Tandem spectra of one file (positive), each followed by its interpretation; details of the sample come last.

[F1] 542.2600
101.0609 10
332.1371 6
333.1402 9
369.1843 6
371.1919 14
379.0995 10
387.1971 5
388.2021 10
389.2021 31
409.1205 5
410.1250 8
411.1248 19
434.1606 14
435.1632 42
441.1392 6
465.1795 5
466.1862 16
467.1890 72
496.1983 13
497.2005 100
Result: Losses from the precursor: C2H7N to 497.2005. By mass alone: 101.0609 C5H9O2+. Retention time: 4.4 min.

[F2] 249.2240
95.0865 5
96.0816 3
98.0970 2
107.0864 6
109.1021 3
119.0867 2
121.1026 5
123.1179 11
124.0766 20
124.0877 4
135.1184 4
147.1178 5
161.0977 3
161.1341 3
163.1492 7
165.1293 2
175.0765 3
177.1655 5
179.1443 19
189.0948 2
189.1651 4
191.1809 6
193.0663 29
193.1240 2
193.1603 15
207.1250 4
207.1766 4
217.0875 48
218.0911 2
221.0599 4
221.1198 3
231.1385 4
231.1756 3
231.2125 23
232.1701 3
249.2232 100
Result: Best ion formula, uncertain: C17H29O+. A better scan would help confirm this. Retention time: 4.5 min.
Peak assignments: m/z 95.0865 C7H11+ | m/z 107.0864 C8H11+ | m/z 109.1021 C8H13+ | m/z 119.0867 C9H11+ | m/z 121.1026 C9H13+ | m/z 123.1179 C9H15+ | m/z 135.1184 C10H15+ | m/z 147.1178 C11H15+ | m/z 161.1341 C12H17+ | m/z 163.1492 C12H19+ | m/z 165.1293 C11H17O+ | m/z 177.1655 C13H21+ | m/z 179.1443 C12H19O+ | m/z 189.1651 C14H21+ | m/z 191.1809 C14H23+ | m/z 193.1603 C13H21O+ | m/z 207.1766 C14H23O+ | m/z 231.2125 C17H27+ | m/z 249.2232 C17H29O+ precursor

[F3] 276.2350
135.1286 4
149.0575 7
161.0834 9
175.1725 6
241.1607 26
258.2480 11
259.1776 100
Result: Composition C18H30NO+; not identified further. A better scan would help confirm this. Much of the strong signal is not assigned to this ion. Retention time: 4.9 min.

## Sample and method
Organism: Mus musculus
Acquired on: LTQ Orbitrap Velos
Preparation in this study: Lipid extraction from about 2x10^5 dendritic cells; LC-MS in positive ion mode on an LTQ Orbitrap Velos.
Material: dendritic cells
Time: 4 h
Treatment: mock inoculum
Method: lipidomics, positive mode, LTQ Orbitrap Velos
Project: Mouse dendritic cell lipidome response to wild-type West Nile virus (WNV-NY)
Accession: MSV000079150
